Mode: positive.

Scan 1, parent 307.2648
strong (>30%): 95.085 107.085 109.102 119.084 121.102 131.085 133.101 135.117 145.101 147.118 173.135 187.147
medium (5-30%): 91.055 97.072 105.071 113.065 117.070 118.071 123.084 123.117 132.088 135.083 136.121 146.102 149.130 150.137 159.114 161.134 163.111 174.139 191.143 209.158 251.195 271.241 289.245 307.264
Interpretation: The ion is C20H35O2+. This scan alone may not settle the call. (p = 0.96). Eluted at 9.0 min.
Fragment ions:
- m/z 307.264 precursor
- m/z 271.241 C20H31+ (2 H2O lost)
- m/z 191.143 C13H19O+ (C7H16O lost)
- m/z 163.111 C11H15O+ (C9H20O lost)
- m/z 145.101 C11H13+ (C9H22O2 lost)
- m/z 135.117 C10H15+ (C10H20O2 lost)
- m/z 133.101 C10H13+ (C10H22O2 lost)
- m/z 131.085 C10H11+ (C10H24O2 lost)
- m/z 123.117 C9H15+ (C11H20O2 lost)
- m/z 121.102 C9H13+ (C11H22O2 lost)
- m/z 119.084 C9H11+ (C11H24O2 lost)
- m/z 117.070 C9H9+ (C11H26O2 lost)
- m/z 109.102 C8H13+ (C12H22O2 lost)
- m/z 107.085 C8H11+
- m/z 95.085 C7H11+
- m/z 91.055 C7H7+

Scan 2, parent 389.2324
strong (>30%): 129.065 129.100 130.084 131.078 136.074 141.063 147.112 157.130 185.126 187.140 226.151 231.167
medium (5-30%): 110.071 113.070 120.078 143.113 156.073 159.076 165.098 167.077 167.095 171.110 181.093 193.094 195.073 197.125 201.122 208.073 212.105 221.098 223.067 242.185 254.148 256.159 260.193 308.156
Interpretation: Neutral losses: C5H7NO3 to 260.193. By mass alone: 147.112 C6H15N2O2+. Eluted at 2.4 min.

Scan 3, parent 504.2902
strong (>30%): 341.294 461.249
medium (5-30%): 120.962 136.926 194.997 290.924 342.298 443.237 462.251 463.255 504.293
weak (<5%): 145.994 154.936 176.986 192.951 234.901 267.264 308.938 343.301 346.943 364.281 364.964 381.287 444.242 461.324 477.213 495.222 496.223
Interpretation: Tentative formulas, best first: C21H47NO10P+, score 0.08. Eluted at 6.7 min.

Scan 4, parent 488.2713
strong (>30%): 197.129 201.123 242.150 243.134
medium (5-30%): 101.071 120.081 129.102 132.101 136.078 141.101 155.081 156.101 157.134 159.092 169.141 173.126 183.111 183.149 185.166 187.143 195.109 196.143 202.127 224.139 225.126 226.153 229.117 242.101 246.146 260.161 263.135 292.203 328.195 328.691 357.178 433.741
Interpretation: Likely formula C21H37N5O8 ([M+H]+, ion C21H38N5O8+). (p = 0.89). Eluted at 2.7 min.
Fragment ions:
- m/z 292.203 C16H26N3O2+ (C5H12N2O6 lost)
- m/z 263.135 C9H19N4O5+
- m/z 243.134 C11H19N2O4+
- m/z 242.150 C11H20N3O3+
- m/z 229.117 C10H17N2O4+
- m/z 226.153 C11H20N3O2+
- m/z 225.126 C16H17O+
- m/z 224.139 C11H18N3O2+
- m/z 201.123 C9H17N2O3+
- m/z 197.129 C10H17N2O2+
- m/z 196.143 C10H18N3O+
- m/z 187.143 C9H19N2O2+
- m/z 185.166 C10H21N2O+
- m/z 183.149 C10H19N2O+
- m/z 183.111 C9H15N2O2+
- m/z 159.092 C10H11N2+
- m/z 157.134 C8H17N2O+
- m/z 156.101 C8H14NO2+
- m/z 155.081 C7H11N2O2+
- m/z 141.101 C7H13N2O+
- m/z 132.101 C6H14NO2+
- m/z 129.102 C6H13N2O+
- m/z 120.081 C8H10N+
- m/z 101.071 C4H9N2O+

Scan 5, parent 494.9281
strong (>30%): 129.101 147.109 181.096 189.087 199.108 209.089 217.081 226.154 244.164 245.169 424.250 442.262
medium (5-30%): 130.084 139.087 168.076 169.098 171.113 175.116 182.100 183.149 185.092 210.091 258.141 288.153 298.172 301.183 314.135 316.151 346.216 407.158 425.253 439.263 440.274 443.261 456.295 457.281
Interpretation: Not annotated. Eluted at 2.3 min.

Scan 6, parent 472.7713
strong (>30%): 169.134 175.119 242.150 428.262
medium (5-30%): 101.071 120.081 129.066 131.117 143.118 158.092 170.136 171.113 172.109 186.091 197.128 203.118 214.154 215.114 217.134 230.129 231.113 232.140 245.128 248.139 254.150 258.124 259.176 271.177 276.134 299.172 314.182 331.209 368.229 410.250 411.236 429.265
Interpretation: By mass alone: 120.081 C8H10N+, 101.071 C4H9N2O+. Commonly read as 120.081 (phenylalanine immonium), though other structures fit. Eluted at 2.6 min.

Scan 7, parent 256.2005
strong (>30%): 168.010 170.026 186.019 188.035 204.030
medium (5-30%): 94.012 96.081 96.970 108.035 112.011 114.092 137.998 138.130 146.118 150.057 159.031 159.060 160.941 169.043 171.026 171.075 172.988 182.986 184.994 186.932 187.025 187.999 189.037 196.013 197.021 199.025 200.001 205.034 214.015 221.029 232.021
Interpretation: By mass alone: 146.118 C7H16NO2+, 114.092 C6H12NO+, 96.081 C6H10N+. Eluted at 0.9 min.

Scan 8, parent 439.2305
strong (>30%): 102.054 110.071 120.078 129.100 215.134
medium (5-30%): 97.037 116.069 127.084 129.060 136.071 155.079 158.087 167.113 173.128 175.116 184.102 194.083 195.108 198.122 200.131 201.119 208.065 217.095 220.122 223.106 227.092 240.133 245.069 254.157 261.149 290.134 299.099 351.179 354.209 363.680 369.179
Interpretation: By mass alone: 116.069 C5H10NO2+, 102.054 C4H8NO2+. Eluted at 2.4 min.

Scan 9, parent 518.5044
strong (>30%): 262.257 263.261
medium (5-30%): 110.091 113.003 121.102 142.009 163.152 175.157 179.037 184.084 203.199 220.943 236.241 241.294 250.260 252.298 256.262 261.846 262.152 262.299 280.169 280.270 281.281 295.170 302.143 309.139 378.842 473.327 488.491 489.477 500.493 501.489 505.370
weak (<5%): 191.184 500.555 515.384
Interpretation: Neutral losses: CH2O to 488.491. By mass alone: 121.102 C9H13+. Eluted at 12.4 min.

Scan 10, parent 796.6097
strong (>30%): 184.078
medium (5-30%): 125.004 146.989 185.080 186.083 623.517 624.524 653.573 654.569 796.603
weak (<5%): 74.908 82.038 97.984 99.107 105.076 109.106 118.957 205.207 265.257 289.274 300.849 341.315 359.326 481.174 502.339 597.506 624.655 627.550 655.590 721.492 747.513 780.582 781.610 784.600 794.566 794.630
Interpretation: Ion formula probably C46H85NO7P+. What was isolated is the M+2 isotope of that ion. Eluted at 12.6 min.

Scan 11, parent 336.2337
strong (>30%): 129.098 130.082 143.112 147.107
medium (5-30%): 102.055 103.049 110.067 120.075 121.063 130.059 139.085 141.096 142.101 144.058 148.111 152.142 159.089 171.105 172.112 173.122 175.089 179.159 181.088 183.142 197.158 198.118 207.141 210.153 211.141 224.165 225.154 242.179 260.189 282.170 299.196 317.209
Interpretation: By mass alone: 172.112 C12H14N+, 102.055 C4H8NO2+. Eluted at 2.4 min.

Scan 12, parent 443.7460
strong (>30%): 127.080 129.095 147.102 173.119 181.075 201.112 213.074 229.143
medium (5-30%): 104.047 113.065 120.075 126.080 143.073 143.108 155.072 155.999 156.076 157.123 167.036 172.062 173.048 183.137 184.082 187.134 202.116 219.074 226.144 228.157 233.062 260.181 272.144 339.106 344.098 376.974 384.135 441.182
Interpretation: By mass alone: 157.123 C9H17O2+. Eluted at 2.7 min.

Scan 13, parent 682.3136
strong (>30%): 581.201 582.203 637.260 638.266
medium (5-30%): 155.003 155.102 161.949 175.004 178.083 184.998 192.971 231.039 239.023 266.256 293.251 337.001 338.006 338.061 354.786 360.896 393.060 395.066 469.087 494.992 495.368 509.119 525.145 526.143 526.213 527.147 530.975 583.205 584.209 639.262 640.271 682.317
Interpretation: Neutral losses: C3H6 to 640.271, C2H7N to 637.260. Eluted at 9.6 min.

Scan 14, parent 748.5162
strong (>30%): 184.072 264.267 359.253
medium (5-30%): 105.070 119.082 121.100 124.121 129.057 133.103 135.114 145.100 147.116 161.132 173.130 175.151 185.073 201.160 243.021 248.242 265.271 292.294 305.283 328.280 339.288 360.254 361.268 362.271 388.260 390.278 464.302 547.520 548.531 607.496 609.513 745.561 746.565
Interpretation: Ion formula probably C39H75NO10P+. This scan alone may not settle the call. (p = 0.60). Eluted at 11.9 min.
Fragment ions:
- m/z 607.496 C37H67O6+ (C2H8NO4P lost)
- m/z 547.520 C33H72O3P+
- m/z 339.288 C21H39O3+
- m/z 305.283 C21H37O+
- m/z 264.267 C18H34N+
- m/z 184.072 C5H15NO4P+
- m/z 161.132 C12H17+
- m/z 147.116 C11H15+
- m/z 145.100 C11H13+
- m/z 121.100 C9H13+
- m/z 105.070 C8H9+

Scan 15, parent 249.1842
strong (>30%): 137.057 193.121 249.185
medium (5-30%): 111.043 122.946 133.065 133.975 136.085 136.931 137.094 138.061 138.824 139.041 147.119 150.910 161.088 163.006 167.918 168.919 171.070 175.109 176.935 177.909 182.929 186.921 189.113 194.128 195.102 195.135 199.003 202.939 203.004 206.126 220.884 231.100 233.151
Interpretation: Ion formula probably C16H25O2+. Eluted at 6.1 min.

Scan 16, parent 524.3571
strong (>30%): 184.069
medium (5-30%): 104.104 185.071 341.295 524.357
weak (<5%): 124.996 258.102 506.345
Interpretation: Ion formula probably C26H53NO7P+. What was isolated is the M+2 isotope of that ion. Eluted at 6.7 min.

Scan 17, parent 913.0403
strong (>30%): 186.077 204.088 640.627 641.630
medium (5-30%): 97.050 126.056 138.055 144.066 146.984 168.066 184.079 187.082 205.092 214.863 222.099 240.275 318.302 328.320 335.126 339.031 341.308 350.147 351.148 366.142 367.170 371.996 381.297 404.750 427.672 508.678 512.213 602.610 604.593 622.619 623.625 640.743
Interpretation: By mass alone: 126.056 C6H8NO2+, 97.050 C3H5N4+. Eluted at 11.2 min.

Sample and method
Organism or sample type: Homo sapiens
Acquired on: maXis
Run details: material: gastrointestinal mucosal biopsy or stool; method: organic extract, maXis
Study: Human dataset
Repository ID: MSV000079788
